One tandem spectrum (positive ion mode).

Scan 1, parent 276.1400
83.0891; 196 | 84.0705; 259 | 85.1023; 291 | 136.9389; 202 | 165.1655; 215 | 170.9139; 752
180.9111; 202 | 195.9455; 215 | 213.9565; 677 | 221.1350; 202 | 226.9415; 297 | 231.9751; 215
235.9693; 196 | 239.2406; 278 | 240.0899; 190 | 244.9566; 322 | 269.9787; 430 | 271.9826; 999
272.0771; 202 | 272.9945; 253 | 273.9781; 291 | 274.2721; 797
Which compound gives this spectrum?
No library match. No formula scored well. By mass alone: 85.1023 C6H13+. Eluted at 7.5 min.

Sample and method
Organism: Mus musculus
Instrument: maXis
Study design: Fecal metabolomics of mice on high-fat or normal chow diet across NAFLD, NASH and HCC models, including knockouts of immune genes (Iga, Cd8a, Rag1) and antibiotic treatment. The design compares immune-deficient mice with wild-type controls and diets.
Sample: health: NASH, obesity; material: feces; genotype: wild type; strain: C57Bl/6; antibiotics: none; method: reverse phase C18, ESI positive, maXis Impact HD; time: 6 months; treatment: high-fat diet; extract: ethanol-water (9:1)
Study: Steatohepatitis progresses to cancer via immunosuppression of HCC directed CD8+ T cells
